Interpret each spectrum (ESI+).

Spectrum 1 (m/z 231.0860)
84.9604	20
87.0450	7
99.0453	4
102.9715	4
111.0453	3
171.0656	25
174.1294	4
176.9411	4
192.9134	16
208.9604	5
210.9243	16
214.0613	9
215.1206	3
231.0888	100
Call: Mass differences fit NH3 to 214.0613, C2H4O2 to 171.0656, C5H8O4 to 99.0453. Small ions: 87.0450 C4H7O2+. RT = 94 s

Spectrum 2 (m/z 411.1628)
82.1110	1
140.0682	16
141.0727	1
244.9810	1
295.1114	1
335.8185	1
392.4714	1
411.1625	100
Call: Ion formula C18H28NaO9+; adduct and structure open. Another ion of the same compound would help confirm this. RT = 91 s

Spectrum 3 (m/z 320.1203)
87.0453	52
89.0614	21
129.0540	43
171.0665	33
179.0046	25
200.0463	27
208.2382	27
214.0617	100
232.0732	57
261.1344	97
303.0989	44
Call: Small ions: 89.0614 C4H9O2+, 87.0453 C4H7O2+. Possible markers: 89.0614 (polyethylene glycol unit). RT = 95 s

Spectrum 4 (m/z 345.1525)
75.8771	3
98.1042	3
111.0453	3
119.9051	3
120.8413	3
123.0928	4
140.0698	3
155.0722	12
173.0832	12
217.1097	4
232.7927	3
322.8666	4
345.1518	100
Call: Ion formula probably C14H26NaO8+. Another ion of the same compound would help confirm this. RT = 92 s

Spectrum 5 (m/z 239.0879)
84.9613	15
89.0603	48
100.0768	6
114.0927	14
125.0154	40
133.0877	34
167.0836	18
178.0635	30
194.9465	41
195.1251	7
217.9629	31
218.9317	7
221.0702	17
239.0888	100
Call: Ion formula probably C10H16NaO5+. Another ion of the same compound would help confirm this. Some main peaks are unassigned, so the spectrum may be mixed. RT = 92 s

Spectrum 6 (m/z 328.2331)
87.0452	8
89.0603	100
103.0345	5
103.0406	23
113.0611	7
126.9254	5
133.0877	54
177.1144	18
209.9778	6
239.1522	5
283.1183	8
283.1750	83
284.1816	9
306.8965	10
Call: [M+NH4]+ of C14H30O7; best candidate, uncertain: CCOCCOCCOCCOCCOCCOCCO. Confidence 0.60. RT = 91 s.
Peak assignments: m/z 283.1750 C12H27O7+ (C2H7N lost); m/z 177.1144 C8H17O4+; m/z 113.0611 C6H9O2+; m/z 103.0406 C4H7O3+; m/z 89.0603 C4H9O2+; m/z 87.0452 C4H7O2+
Structure candidates for C14H30O7 [M+NH4]+, most likely first: 60% CCOCCOCCOCCOCCOCCOCCO; 40% not listed

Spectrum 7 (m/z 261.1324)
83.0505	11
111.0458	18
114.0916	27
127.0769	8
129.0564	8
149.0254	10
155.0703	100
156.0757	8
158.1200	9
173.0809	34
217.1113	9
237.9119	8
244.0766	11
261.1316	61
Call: Probably not a sample metabolite as such: magnesium adduct ion, MgC12H19N3O2+. Confidence 0.65. RT = 92 s

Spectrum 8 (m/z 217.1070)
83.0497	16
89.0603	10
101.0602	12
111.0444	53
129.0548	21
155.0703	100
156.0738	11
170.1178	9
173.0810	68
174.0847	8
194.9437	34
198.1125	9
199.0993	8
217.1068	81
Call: Ion formula probably C10H17O5+. Confidence 0.86. RT = 94 s.
Peak assignments: m/z 217.1068 precursor; m/z 129.0548 C6H9O3+ (C4H8O2 lost); m/z 111.0444 C6H7O2+; m/z 101.0602 C5H9O2+; m/z 89.0603 C4H9O2+; m/z 83.0497 C5H7O+

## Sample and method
Source: Homo sapiens
MS platform: Q Exactive
Study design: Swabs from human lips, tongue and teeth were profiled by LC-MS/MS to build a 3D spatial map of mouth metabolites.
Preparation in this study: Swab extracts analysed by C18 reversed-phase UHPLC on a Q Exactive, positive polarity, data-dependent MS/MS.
Method: C18 RP-UHPLC, Q Exactive, positive mode
Material: mouth swab
Dataset: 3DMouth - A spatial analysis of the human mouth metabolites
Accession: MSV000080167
